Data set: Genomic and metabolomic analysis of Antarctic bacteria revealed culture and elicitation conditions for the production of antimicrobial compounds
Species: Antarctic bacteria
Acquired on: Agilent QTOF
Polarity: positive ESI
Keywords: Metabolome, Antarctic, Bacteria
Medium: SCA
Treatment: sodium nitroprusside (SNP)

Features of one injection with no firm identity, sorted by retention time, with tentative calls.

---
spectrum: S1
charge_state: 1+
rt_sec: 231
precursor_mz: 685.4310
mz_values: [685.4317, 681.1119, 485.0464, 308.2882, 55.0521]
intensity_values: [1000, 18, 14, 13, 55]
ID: Ion formula probably C42H63NaO4P+. This ion alone may not settle the call.

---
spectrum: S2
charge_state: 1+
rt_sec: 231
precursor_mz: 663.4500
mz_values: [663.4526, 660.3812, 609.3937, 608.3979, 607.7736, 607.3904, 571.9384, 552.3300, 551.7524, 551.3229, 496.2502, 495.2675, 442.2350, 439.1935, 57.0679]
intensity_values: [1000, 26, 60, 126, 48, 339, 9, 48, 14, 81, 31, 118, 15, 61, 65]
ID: [M+H]+ of C42H63O4P, probably Tris(2,4-di-tert-butylphenyl)phosphate, CC(C)(C)c1ccc(OP(=O)(Oc2ccc(C(C)(C)C)cc2C(C)(C)C)Oc2ccc(C(C)(C)C)cc2C(C)(C)C)c(C(C)(C)C)c1. Likely class: Organic phosphoric acids and derivatives. Estimated probability 0.86.
Structure candidates for C42H63O4P [M+H]+, most likely first: Tris(2,4-di-tert-butylphenyl)phosphate, CC(C)(C)c1ccc(OP(=O)(Oc2ccc(C(C)(C)C)cc2C(C)(C)C)Oc2ccc(C(C)(C)C)cc2C(C)(C)C)c(C(C)(C)C)c1: 0.86; other: 0.14
Peak assignments: m/z 663.4526 C42H64O4P+ (precursor); m/z 607.3904 C38H56O4P+ loss of C4H8; m/z 551.3229 C34H48O4P+; m/z 495.2675 C30H40O4P+

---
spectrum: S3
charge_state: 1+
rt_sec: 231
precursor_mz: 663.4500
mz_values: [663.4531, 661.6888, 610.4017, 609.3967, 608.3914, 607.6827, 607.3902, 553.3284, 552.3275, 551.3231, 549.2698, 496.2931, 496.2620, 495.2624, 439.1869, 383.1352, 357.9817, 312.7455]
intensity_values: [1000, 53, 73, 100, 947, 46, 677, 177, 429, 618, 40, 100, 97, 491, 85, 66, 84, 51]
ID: Likely formula C42H63O4P ([M+H]+, ion C42H64O4P+). This scan alone may not settle the call. Estimated probability 0.82.
Structure candidates for C42H63O4P [M+H]+, most likely first: Tris(2,4-di-tert-butylphenyl)phosphate, CC(C)(C)c1ccc(OP(=O)(Oc2ccc(C(C)(C)C)cc2C(C)(C)C)Oc2ccc(C(C)(C)C)cc2C(C)(C)C)c(C(C)(C)C)c1: 0.26; tris(2,6-ditert-butylphenyl) phosphate, CC(C)(C)c1cccc(C(C)(C)C)c1OP(=O)(Oc1c(C(C)(C)C)cccc1C(C)(C)C)Oc1c(C(C)(C)C)cccc1C(C)(C)C: 0.09; tris(2,3-ditert-butylphenyl) phosphate, CC(C)(C)c1cccc(OP(=O)(Oc2cccc(C(C)(C)C)c2C(C)(C)C)Oc2cccc(C(C)(C)C)c2C(C)(C)C)c1C(C)(C)C: 0.06; CC(C)(C)c1cc(OP(=O)(Oc2ccc(C(C)(C)C)cc2C(C)(C)C)Oc2ccc(C(C)(C)C)cc2C(C)(C)C)cc(C(C)(C)C)c1: 0.04; tris(2,5-ditert-butylphenyl) phosphate, CC(C)(C)c1ccc(C(C)(C)C)c(OP(=O)(Oc2cc(C(C)(C)C)ccc2C(C)(C)C)Oc2cc(C(C)(C)C)ccc2C(C)(C)C)c1: 0.03; other: 0.52
Peak assignments: m/z 663.4531 C42H64O4P+ (precursor); m/z 607.3902 C38H56O4P+ loss of C4H8; m/z 551.3231 C34H48O4P+; m/z 495.2624 C30H40O4P+

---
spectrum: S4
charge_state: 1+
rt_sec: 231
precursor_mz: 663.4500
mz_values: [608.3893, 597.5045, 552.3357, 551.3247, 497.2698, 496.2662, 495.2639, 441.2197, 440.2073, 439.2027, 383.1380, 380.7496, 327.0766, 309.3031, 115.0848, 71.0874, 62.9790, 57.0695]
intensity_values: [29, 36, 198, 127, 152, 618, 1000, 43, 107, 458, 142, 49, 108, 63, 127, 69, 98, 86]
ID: [M+H]+ of C42H63O4P, probably Tris(2,4-di-tert-butylphenyl)phosphate, CC(C)(C)c1ccc(OP(=O)(Oc2ccc(C(C)(C)C)cc2C(C)(C)C)Oc2ccc(C(C)(C)C)cc2C(C)(C)C)c(C(C)(C)C)c1. Likely class: Organic phosphoric acids and derivatives. Estimated probability 0.81.
Structure candidates for C42H63O4P [M+H]+, most likely first: Tris(2,4-di-tert-butylphenyl)phosphate, CC(C)(C)c1ccc(OP(=O)(Oc2ccc(C(C)(C)C)cc2C(C)(C)C)Oc2ccc(C(C)(C)C)cc2C(C)(C)C)c(C(C)(C)C)c1: 0.81; other: 0.19
Peak assignments: m/z 551.3247 C34H48O4P+; m/z 495.2639 C30H40O4P+; m/z 441.2197 C26H34O4P+; m/z 439.2027 C26H32O4P+; m/z 383.1380 C22H24O4P+; m/z 57.0695 C4H9+ (piece *C(C)(C)C)

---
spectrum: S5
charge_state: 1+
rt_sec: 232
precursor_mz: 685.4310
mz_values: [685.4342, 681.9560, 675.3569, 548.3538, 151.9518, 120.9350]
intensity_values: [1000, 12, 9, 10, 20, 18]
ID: The ion is C42H63NaO4P+. This ion alone may not settle the call.

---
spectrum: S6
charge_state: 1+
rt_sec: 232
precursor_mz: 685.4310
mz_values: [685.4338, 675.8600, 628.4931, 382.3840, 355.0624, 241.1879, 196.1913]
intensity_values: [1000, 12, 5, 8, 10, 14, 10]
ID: The ion is C42H63NaO4P+. This ion alone may not settle the call.

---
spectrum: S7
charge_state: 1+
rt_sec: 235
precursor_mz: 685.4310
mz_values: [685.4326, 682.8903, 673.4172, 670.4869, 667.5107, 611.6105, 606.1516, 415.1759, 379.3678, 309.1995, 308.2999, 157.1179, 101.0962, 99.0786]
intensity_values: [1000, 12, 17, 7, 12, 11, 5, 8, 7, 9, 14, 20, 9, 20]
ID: The ion is C42H63NaO4P+. This ion alone may not settle the call.

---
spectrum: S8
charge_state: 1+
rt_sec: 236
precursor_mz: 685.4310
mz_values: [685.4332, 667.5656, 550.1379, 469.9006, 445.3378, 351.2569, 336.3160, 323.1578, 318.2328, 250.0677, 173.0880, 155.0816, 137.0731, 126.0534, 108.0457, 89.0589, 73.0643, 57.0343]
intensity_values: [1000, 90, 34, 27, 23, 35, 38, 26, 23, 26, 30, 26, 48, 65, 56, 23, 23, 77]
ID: Ion formula probably C42H63NaO4P+. This ion alone may not settle the call.

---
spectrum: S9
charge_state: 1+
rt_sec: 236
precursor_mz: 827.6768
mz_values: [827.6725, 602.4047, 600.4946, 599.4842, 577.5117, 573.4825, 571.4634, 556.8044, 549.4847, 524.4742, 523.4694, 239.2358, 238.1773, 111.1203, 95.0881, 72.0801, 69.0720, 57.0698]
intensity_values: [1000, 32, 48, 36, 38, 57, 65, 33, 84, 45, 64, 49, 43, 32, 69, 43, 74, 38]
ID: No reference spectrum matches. Formula: undetermined. By mass alone: 72.0801 C4H10N+, 57.0698 C4H9+.

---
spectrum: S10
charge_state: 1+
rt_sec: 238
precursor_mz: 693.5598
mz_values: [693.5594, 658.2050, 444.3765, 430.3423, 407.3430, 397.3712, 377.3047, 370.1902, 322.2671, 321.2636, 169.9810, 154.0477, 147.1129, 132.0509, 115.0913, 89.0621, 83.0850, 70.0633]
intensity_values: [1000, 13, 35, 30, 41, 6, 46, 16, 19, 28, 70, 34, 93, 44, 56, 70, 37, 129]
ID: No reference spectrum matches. Formula: undetermined. By mass alone: 83.0850 C6H11+, 70.0633 C4H8N+. Often a marker: 70.0633 (proline immonium); isomers are possible.

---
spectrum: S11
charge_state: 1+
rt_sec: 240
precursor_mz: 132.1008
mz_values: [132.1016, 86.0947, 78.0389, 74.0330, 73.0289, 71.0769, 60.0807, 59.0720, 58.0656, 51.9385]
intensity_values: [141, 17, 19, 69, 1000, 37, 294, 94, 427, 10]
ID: Likely formula C6H13NO2 ([M+H]+, ion C6H14NO2+). Estimated probability 0.75.
Peak assignments: m/z 132.1016 C6H14NO2+ (precursor); m/z 73.0289 C3H5O2+ loss of C3H9N; m/z 60.0807 C3H10N+ loss of C3H4O2; m/z 58.0656 C3H8N+ loss of C3H6O2

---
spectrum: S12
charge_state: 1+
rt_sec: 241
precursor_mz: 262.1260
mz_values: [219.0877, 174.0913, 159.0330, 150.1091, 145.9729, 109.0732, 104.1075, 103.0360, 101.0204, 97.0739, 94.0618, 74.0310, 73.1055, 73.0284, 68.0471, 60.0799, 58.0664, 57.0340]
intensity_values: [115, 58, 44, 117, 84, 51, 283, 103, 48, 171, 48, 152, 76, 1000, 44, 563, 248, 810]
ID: Ion formula probably C11H20NO6+. Estimated probability 0.52.
Peak assignments: m/z 219.0877 C9H15O6+ loss of C2H5N; m/z 104.1075 C5H14NO+; m/z 73.0284 C3H5O2+; m/z 60.0799 C3H10N+; m/z 58.0664 C3H8N+; m/z 57.0340 C3H5O+

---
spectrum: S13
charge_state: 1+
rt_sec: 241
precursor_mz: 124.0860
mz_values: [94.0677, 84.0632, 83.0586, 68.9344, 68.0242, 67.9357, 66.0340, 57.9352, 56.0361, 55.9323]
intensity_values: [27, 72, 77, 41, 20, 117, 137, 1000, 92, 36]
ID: Likely inorganic or metal-containing ion. Estimated probability 0.80.

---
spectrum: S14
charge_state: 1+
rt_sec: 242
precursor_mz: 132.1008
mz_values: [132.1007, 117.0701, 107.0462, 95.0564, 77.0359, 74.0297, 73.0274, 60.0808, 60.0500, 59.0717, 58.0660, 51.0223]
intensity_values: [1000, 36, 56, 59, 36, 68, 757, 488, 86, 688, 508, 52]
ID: Tentatively Beta-alanine betaine, C[N+](C)(C)CCC(=O)[O-] or a related isomer (C6H13NO2, [M+H]+). Estimated probability 0.52.
Structure candidates for C6H13NO2 [M+H]+, most likely first: Beta-alanine betaine, C[N+](C)(C)CCC(=O)[O-]: 0.44; other: 0.56
Peak assignments: m/z 132.1007 C6H14NO2+ (precursor); m/z 73.0274 C3H5O2+ loss of C3H9N; m/z 60.0808 C3H10N+ loss of C3H4O2; m/z 58.0660 C3H8N+ loss of C3H6O2; m/z 51.0223 C4H3+ loss of C2H11NO2

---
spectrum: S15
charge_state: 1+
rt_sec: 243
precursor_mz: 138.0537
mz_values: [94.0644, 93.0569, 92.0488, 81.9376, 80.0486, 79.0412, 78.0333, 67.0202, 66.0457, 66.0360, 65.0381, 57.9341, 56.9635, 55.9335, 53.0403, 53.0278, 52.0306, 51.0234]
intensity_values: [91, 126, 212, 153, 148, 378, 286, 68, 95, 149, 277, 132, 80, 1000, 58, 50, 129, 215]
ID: The ion is C7H8NO2+. Likely class: Pyridines and derivatives. Estimated probability 1.00.
Peak assignments: m/z 94.0644 C6H8N+ loss of CO2; m/z 92.0488 C6H6N+ loss of CH2O2; m/z 80.0486 C5H6N+ loss of C2H2O2; m/z 78.0333 C5H4N+ loss of C2H4O2; m/z 65.0381 C5H5+ loss of C2H3NO2; m/z 51.0234 C4H3+ loss of C3H5NO2

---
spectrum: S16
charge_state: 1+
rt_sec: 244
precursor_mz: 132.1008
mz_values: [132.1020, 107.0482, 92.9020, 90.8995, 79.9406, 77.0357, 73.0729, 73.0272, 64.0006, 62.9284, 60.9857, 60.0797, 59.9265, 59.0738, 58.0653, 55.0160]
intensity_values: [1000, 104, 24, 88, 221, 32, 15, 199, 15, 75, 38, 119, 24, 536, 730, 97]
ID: Likely formula C6H13NO2 ([M+H]+, ion C6H14NO2+). This scan alone may not settle the call. Estimated probability 0.85.
Peak assignments: m/z 132.1020 C6H14NO2+ (precursor); m/z 73.0272 C3H5O2+ loss of C3H9N; m/z 58.0653 C3H8N+ loss of C3H6O2

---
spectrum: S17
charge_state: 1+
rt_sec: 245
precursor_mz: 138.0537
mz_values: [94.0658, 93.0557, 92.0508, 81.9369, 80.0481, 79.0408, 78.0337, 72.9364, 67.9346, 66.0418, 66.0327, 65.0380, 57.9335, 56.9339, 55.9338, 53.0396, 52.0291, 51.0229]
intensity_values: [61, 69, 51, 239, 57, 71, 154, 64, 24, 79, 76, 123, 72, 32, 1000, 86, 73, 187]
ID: The ion is C7H8NO2+. Much of the strong signal is not assigned to this ion.

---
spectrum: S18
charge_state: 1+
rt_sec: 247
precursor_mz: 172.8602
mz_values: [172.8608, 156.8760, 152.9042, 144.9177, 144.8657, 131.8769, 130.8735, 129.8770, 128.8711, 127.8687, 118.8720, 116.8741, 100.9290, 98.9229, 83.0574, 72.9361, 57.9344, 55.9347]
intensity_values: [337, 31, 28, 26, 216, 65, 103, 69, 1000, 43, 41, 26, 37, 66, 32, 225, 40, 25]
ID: Likely inorganic or metal-containing ion. Estimated probability 0.80.

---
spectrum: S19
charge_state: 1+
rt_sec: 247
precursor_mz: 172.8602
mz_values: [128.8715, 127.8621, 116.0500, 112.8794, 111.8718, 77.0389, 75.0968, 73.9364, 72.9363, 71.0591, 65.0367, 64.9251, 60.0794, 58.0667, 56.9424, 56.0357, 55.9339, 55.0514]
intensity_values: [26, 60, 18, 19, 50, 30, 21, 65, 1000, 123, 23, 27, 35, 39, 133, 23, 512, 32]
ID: Likely inorganic or metal-containing ion. Estimated probability 0.80.

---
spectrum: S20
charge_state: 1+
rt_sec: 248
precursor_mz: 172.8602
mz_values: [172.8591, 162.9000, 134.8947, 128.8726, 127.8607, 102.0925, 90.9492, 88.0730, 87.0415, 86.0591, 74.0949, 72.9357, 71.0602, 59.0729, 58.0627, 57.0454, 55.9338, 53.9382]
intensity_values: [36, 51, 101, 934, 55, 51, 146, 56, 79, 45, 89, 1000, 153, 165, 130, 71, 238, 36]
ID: Likely inorganic or metal-containing ion. Estimated probability 0.80.

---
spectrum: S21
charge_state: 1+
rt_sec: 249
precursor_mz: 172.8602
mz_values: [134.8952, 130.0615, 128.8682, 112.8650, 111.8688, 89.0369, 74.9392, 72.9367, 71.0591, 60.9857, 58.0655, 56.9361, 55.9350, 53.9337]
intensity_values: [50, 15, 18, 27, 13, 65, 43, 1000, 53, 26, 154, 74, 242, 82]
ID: Likely inorganic or metal-containing ion. Estimated probability 0.80.

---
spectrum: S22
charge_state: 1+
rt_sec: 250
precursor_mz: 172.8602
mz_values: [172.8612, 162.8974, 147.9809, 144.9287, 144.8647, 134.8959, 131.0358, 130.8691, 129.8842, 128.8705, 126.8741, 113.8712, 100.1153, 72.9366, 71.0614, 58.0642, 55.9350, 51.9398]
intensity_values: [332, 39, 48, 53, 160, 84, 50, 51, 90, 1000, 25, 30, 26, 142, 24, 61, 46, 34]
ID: Likely inorganic or metal-containing ion. Estimated probability 0.80.

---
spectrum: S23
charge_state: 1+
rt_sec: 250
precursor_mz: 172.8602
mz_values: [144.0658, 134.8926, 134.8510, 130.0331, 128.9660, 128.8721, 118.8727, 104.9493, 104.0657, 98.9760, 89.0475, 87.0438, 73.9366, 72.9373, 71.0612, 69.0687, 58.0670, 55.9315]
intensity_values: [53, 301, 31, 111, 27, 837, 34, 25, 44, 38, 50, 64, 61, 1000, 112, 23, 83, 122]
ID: Likely inorganic or metal-containing ion. Estimated probability 0.80.

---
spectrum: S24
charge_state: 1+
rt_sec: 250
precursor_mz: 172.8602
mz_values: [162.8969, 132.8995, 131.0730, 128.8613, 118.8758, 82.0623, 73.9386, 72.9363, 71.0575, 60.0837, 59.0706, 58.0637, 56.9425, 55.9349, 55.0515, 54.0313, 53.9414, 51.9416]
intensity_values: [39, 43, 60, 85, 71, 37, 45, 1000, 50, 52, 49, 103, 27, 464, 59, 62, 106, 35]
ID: Likely inorganic or metal-containing ion. Estimated probability 0.80.

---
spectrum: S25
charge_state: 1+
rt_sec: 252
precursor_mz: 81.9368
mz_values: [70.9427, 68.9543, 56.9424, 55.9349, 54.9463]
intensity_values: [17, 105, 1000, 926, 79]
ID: Likely inorganic or metal-containing ion. Estimated probability 0.80.
